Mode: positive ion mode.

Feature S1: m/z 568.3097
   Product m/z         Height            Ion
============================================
       70.0651           6284       C4H8N+
       74.0599            936      C3H8NO+
       83.0604           1056      C4H7N2+
       84.0443           2203      C4H6NO+
       84.0808           6982      C5H10N+
       86.0965           2298      C5H12N+
       95.0604           1293      C5H7N2+
      102.0549           1063     C4H8NO2+
      109.0760            698      C6H9N2+
      110.0713           2223      C5H8N3+
      120.0813           1350      C8H10N+
      124.0870           9999     C6H10N3+
      129.1024           2468    C6H13N2O+
      136.0758            654     C8H10NO+
      180.0765           1030   C8H10N3O2+
      190.0974           2239   C10H12N3O+
      208.1079            798  C10H14N3O2+
      209.1031            646   C9H13N4O2+
      218.0918            621  C11H12N3O2+
      235.1182           2272
      263.1147           2073  C12H15N4O3+
      264.0968           1039
      281.1242           4196
      320.1347            947
      338.1474           1378
      451.2292           1254  C20H31N6O6+
      550.2997           2131 C25H40N7O7+ (loss of H2O)
      568.3078           6918 C25H42N7O8+ (precursor)
Which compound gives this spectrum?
Likely formula C25H41N7O8 ([M+H]+, ion C25H42N7O8+). A better scan would help confirm this. Estimated probability 0.89. Retention 3.5 min.

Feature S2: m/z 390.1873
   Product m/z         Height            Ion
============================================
       55.0545            439        C4H7+
       56.0497            762       C3H6N+
       70.0652           2502       C4H8N+
       72.0808           9999      C4H10N+
       74.0598            358
       84.0444           8632      C4H6NO+
       84.0810            798      C5H10N+
       85.0282            374
       86.0965           1240      C5H12N+
      102.0550           3833     C4H8NO2+
      129.0657            729    C5H9N2O2+
      129.1022            312
      132.1019           8993    C6H14NO2+
      143.1177            402    C7H15N2O+
      167.0816           1305   C8H11N2O2+
      168.0654            543    C8H10NO3+
      183.1126           1098   C9H15N2O2+
      195.0762           1019   C9H11N2O3+
      213.0868            817   C9H13N2O4+
      219.1340            436   C9H19N2O4+
      231.0980           1496   C9H15N2O5+
      241.0815           1535  C10H13N2O5+
      243.1334            660  C11H19N2O4+
      259.0922           1183  C10H15N2O6+
      312.1561            366
Which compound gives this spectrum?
[M+H]+ of C16H27N3O8; a weak lead is Glu-Glu-Leu, CC(C)CC(NC(=O)C(CCC(=O)O)NC(=O)C(N)CCC(=O)O)C(=O)O or something close to it. Estimated probability 0.52. Retention 3.6 min.
Possible structures for C16H27N3O8 [M+H]+ (probability): Glu-Glu-Leu, CC(C)CC(NC(=O)C(CCC(=O)O)NC(=O)C(N)CCC(=O)O)C(=O)O 0.29 | Glu-Glu-Ile, CCC(C)C(NC(=O)C(CCC(=O)O)NC(=O)C(N)CCC(=O)O)C(=O)O 0.05 | not listed 0.66

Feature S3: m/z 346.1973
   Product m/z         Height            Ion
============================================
       69.0699           1017        C5H9+
       70.0650            567       C4H8N+
       72.0807           2396      C4H10N+
       86.0964           7568      C5H12N+
       88.0392           1245     C3H6NO2+
       96.0806            332
       98.0236            465     C4H4NO2+
      118.0863            586    C5H12NO2+
      141.1025           1034    C7H13N2O+
      142.0864            449    C7H12NO2+
      156.1019           1850    C8H14NO2+
      183.1121            533   C9H15N2O2+
      187.1077            737   C8H15N2O3+
      201.1233           9999   C9H17N2O3+
      229.1181           2810  C10H17N2O4+
Best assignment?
[M+H]+ of C15H27N3O6; a weak lead is Asp-Leu-Val, CC(C)CC(NC(=O)C(N)CC(=O)O)C(=O)NC(C(=O)O)C(C)C or something close to it. Estimated probability 0.52. Retention 3.7 min.
Possible structures for C15H27N3O6 [M+H]+ (probability): Asp-Leu-Val, CC(C)CC(NC(=O)C(N)CC(=O)O)C(=O)NC(C(=O)O)C(C)C 0.08 | Asp-Ile-Val, CCC(C)C(NC(=O)C(N)CC(=O)O)C(=O)NC(C(=O)O)C(C)C 0.07 | not listed 0.85

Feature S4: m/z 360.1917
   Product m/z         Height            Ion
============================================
       70.0651           9999       C4H8N+
       72.0807            431      C4H10N+
       86.0963           1205      C5H12N+
      116.0706           1140    C5H10NO2+
      120.0807           3066      C8H10N+
      213.1232           2617  C10H17N2O3+
      215.1391            303
      217.1334           1427   C13H17N2O+
      243.1337            397
      245.1281           1971  C14H17N2O2+
      360.1902            702 C19H26N3O4+ (precursor)
Annotation?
Likely Phe-Pro-Pro, NC(Cc1ccccc1)C(=O)N1CCCC1C(=O)N1CCCC1C(=O)O or a close isomer (C19H25N3O4, [M+H]+). Estimated probability 0.73. Retention 3.8 min.
Possible structures for C19H25N3O4 [M+H]+ (probability): Phe-Pro-Pro, NC(Cc1ccccc1)C(=O)N1CCCC1C(=O)N1CCCC1C(=O)O 0.73 | not listed 0.27

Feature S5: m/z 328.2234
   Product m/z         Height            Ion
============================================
       70.0652           9999       C4H8N+
       72.0808           2016      C4H10N+
       86.0964            562      C5H12N+
      169.1336            478    C9H17N2O+
      197.1281            861  C10H17N2O2+
      229.1545           4855 C11H21N2O3+ (loss of C5H9NO)
      328.2232           1435 C16H30N3O4+ (precursor)
Identity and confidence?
[M+H]+ of C16H29N3O4; a weak lead is Diprotin B, CC(C)CC(NC(=O)C1CCCN1C(=O)C(N)C(C)C)C(=O)O or something close to it. Likely class: Carboxylic acids and derivatives. Estimated probability 0.52. Retention 3.8 min.
Possible structures for C16H29N3O4 [M+H]+ (probability): Diprotin B, CC(C)CC(NC(=O)C1CCCN1C(=O)C(N)C(C)C)C(=O)O 0.30 | CCC(C)C(NC(=O)C1CCCN1C(=O)C(N)C(C)C)C(=O)O 0.11 | not listed 0.59

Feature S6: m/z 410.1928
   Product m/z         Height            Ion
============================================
       70.0653            925       C4H8N+
       84.0808            334
       85.0397           2071     C3H5N2O+
       86.0964           2281      C5H12N+
       88.0395           1346     C3H6NO2+
       91.0605            449
       91.0665            478
       98.0237            404     C4H4NO2+
      107.0491            718       C7H7O+
      119.0490            824       C8H7O+
      120.0808           1481      C8H10N+
      132.1020            518    C6H14NO2+
      135.0679           1261     C8H9NO+•
      136.0758           8686     C8H10NO+
      146.0601           2907      C9H8NO+
      160.0759           1094    C10H10NO+
      188.0705            923   C11H10NO2+
      191.0812            556  C10H11N2O2+
      206.0812           1540   C11H12NO3+
      233.0922            646  C12H13N2O3+
      234.0757            305
      251.1024           9999  C12H15N2O4+
      279.0977           2296  C13H15N2O5+
Which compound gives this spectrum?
[M+H]+ of C19H27N3O7; a weak lead is Asp-Tyr-Ile, CCC(C)C(NC(=O)C(Cc1ccc(O)cc1)NC(=O)C(N)CC(=O)O)C(=O)O or something close to it. Likely class: Polypeptides. Estimated probability 0.52. Retention 3.9 min.
Possible structures for C19H27N3O7 [M+H]+ (probability): Asp-Tyr-Leu, CC(C)CC(NC(=O)C(Cc1ccc(O)cc1)NC(=O)C(N)CC(=O)O)C(=O)O 0.27 | Asp-Tyr-Ile, CCC(C)C(NC(=O)C(Cc1ccc(O)cc1)NC(=O)C(N)CC(=O)O)C(=O)O 0.17 | not listed 0.56

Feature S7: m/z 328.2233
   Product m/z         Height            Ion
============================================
       70.0652           9999       C4H8N+
       72.0808            467      C4H10N+
       86.0964           1260      C5H12N+
      183.1492            514   C10H19N2O+
      211.1442            853  C11H19N2O2+
      215.1390           4799  C10H19N2O3+
      229.1545            643 C11H21N2O3+ (loss of C5H9NO)
      328.2227           1827 C16H30N3O4+ (precursor)
Which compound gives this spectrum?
[M+H]+ of C16H29N3O4; a weak lead is CCC(C)C(NC(=O)C1CCCN1C(=O)C(N)C(C)C)C(=O)O or something close to it. Estimated probability 0.52. Retention 3.9 min.
Possible structures for C16H29N3O4 [M+H]+ (probability): Ile-Pro-Val, CCC(C)C(N)C(=O)N1CCCC1C(=O)NC(C(=O)O)C(C)C 0.28 | Leu-Pro-Val, CC(C)CC(N)C(=O)N1CCCC1C(=O)NC(C(=O)O)C(C)C 0.10 | CCC(C)C(NC(=O)C1CCCN1C(=O)C(N)C(C)C)C(=O)O 0.03 | not listed 0.59

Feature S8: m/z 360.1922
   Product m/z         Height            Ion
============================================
       70.0652           9999       C4H8N+
      116.0707           1296    C5H10NO2+
      120.0808           3088      C8H10N+
      213.1233           2722  C10H17N2O3+
      217.1335           1468   C13H17N2O+
      245.1283           2018  C14H17N2O2+
      360.1915            984 C19H26N3O4+ (precursor)
Which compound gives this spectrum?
Likely Phe-Pro-Pro, NC(Cc1ccccc1)C(=O)N1CCCC1C(=O)N1CCCC1C(=O)O or a close isomer (C19H25N3O4, [M+H]+). Likely class: Polypeptides. Estimated probability 0.74. Retention 3.9 min.
Possible structures for C19H25N3O4 [M+H]+ (probability): Phe-Pro-Pro, NC(Cc1ccccc1)C(=O)N1CCCC1C(=O)N1CCCC1C(=O)O 0.74 | not listed 0.26

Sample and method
Organism: Homo sapiens
MS platform: Q Exactive
Clinical group: cystic fibrosis
Treatment: before Trikafta
Title: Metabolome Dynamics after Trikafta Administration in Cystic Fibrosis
Keywords: Cystic fibrosis, TRIKAFTA
MassIVE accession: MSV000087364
